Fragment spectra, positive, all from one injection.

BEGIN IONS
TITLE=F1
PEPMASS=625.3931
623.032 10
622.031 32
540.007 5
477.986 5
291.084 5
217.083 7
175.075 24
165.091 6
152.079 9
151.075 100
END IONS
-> Ion C34H57O10+, likely [M+H]+ of C34H56O10; structure open. Likely class: Prenol lipids. tR 390 s.
Fragment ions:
151.075 C9H11O2+
165.091 C10H13O2+
175.075 C11H11O2+
291.084 C15H15O6+

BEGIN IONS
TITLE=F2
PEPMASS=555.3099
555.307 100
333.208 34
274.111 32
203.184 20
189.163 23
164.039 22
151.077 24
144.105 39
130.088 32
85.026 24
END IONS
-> Formula: undetermined. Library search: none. tR 343 s.

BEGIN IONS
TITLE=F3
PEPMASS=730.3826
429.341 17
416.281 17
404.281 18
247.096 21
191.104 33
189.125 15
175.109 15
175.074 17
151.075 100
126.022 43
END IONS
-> Ion formula probably C36H60NO12S+. tR 355 s.
Fragment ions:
126.022 C2H8NO3S+
151.075 C9H11O2+
175.074 C11H11O2+
247.096 C14H15O4+
429.341 C25H49O3S+
Ranked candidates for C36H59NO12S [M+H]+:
Cc1c(OC2OC(C(=O)O)C(O)C(O)C2O)cc2c(c1C)OC(C)(CCCC(C)CCCC(C)CCCC(C)C(=O)NCCS(=O)(=O)O)CC2 (in silico): 0.17
other: 0.83

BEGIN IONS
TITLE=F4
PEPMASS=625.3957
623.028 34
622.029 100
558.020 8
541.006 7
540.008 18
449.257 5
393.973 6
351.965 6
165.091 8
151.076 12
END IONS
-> Ion formula probably C34H57O10+. This scan alone may not settle the call. Much of the strong signal is not assigned to this ion. tR 387 s.

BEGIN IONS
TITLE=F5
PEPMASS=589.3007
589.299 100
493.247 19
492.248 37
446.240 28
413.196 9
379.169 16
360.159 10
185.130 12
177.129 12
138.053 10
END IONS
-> Formula: undetermined. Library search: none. tR 347 s.

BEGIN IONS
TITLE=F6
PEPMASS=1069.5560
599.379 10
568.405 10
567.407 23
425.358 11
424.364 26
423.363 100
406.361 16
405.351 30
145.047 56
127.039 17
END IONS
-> Likely Soyasaponin bg, CC1=C(O)C(=O)CC(OC2CC(C)(C)CC3C4=CCC5C6(C)CCC(OC7OC(C(=O)O)C(O)C(O)C7OC7OC(CO)C(O)C(O)C7OC7OC(C)C(O)C(O)C7O)C(C)(CO)C6CCC5(C)C4(C)CCC23C)O1 or a close isomer (C54H84O21, [M+H]+). tR 343 s.
Fragment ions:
127.039 C6H7O3+
405.351 C30H45+
406.361 C30H46+•
423.363 C30H47O+
599.379 C32H55O10+
Ranked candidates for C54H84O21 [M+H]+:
Soyasaponin bg, CC1=C(O)C(=O)CC(OC2CC(C)(C)CC3C4=CCC5C6(C)CCC(OC7OC(C(=O)O)C(O)C(O)C7OC7OC(CO)C(O)C(O)C7OC7OC(C)C(O)C(O)C7O)C(C)(CO)C6CCC5(C)C4(C)CCC23C)O1: 0.81
other: 0.19

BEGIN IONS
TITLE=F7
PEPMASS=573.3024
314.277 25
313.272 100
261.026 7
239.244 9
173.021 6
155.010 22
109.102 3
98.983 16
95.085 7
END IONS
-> Likely the lipid LPI 16:0 (C25H49O12P, [M+H]+). tR 372 s.
Fragment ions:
95.085 C7H11+
98.983 H4O4P+
155.010 C3H8O5P+
173.021 C3H10O6P+
313.272 C19H37O3+

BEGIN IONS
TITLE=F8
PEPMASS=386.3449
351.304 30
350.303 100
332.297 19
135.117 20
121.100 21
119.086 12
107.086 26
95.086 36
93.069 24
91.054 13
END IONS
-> By mass alone: 135.117 C10H15+, 121.100 C9H13+, 119.086 C9H11+, 107.086 C8H11+, 95.086 C7H11+, 93.069 C7H9+, 91.054 C7H7+. Formula: undetermined. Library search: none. tR 337 s.

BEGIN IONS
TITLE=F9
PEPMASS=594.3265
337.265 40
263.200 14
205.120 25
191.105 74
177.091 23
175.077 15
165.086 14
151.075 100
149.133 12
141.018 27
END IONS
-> Ion formula probably C31H48NO10+. This ion alone may not settle the call. tR 363 s.
Fragment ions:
141.018 C6H5O4+
149.133 C11H17+
151.075 C9H11O2+
177.091 C11H13O2+
191.105 C12H15O2+
263.200 C17H27O2+

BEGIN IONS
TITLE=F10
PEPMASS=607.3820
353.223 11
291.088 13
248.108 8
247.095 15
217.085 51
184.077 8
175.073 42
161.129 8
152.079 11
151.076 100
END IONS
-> Ion formula probably C34H55O9+. This scan alone may not settle the call. tR 389 s.

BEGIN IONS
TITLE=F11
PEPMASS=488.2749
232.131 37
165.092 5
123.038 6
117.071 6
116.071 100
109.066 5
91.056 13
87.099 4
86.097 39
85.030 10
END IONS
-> Ion C26H38N3O6+, likely [M+H]+ of C26H37N3O6; structure open. This scan alone may not settle the call. tR 342 s.
Fragment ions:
86.097 C5H12N+
116.071 C5H10NO2+

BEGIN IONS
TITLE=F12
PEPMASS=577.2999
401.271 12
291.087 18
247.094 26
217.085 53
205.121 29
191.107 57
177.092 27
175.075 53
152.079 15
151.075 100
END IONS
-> Ion formula probably C31H45O10+. tR 363 s.
Fragment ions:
151.075 C9H11O2+
175.075 C11H11O2+
177.092 C11H13O2+
191.107 C12H15O2+
205.121 C13H17O2+
217.085 C13H13O3+
291.087 C15H15O6+

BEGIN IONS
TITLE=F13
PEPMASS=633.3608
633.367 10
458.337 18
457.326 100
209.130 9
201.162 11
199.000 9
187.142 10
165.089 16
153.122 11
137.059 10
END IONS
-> Ion formula probably C33H54NaO10+. tR 381 s.
Fragment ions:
137.059 C8H9O2+
165.089 C8H14NaO2+
457.326 C27H46NaO4+
633.367 precursor

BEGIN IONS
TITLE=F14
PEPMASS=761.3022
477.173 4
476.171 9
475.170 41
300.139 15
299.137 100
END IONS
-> [M+H]+ of C39H44N4O12; a weak lead is Bilirubin glucuronide, C=CC1=C(C)C(=Cc2[nH]c(Cc3[nH]c(C=C4NC(=O)C(C)=C4C=C)c(C)c3CCC(=O)O)c(CCC(=O)OC3OC(C(=O)O)C(O)C(O)C3O)c2C)NC1=O or something close to it. Likely class: Tetrapyrroles and derivatives. tR 341 s.
Fragment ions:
299.137 C17H19N2O3+
475.170 C23H27N2O9+
Ranked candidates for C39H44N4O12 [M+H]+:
Bilirubin glucuronide, C=CC1=C(C)C(=Cc2[nH]c(Cc3[nH]c(C=C4NC(=O)C(C)=C4C=C)c(C)c3CCC(=O)O)c(CCC(=O)OC3OC(C(=O)O)C(O)C(O)C3O)c2C)NC1=O: 0.23
mono(glucosyluronic acid)bilirubin, C=CC1=C(C)C(=Cc2[nH]c(Cc3[nH]c(C=C4NC(=O)C(C)=C4C=C)c(C)c3CCC(=O)OC3OC(C(=O)O)C(O)C(O)C3O)c(CCC(=O)O)c2C)NC1=O: 0.21
C=CC1=C(C)C(=Cc2[nH]c(Cc3[nH]c(C=C4NC(=O)C(C)=C4C=C)c(C)c3CCC(=O)O)c(CCC(=O)OC3C(O)C(O)OC(C(=O)O)C3O)c2C)NC1=O: 0.03
C=CC1=C(C)C(=Cc2[nH]c(Cc3[nH]c(C=C4NC(=O)C(C)=C4C=C)c(C)c3CCC(=O)O)c(CCC(=O)OC3C(O)OC(C(=O)O)C(O)C3O)c2C)NC1=O: 0.03
other: 0.50

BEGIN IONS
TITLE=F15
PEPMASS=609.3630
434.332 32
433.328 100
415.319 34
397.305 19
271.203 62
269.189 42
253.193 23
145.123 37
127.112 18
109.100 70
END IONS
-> Ion C33H53O10+, likely [M+H]+ of C33H52O10; structure open. Likely class: Steroids and steroid derivatives. tR 328 s.
Fragment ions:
109.100 C8H13+
127.112 C8H15O+
145.123 C8H17O2+
253.193 C19H25+
269.189 C19H25O+
415.319 C27H43O3+
433.328 C27H45O4+

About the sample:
Sample origin: Mus musculus
Instrument: maXis
Preparation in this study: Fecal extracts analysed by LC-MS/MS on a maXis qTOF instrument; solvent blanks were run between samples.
Time: 24 hours
Material: feces
Treatment: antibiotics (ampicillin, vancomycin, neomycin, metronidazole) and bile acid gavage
Method: maXis qTOF, LC-MS/MS
Title: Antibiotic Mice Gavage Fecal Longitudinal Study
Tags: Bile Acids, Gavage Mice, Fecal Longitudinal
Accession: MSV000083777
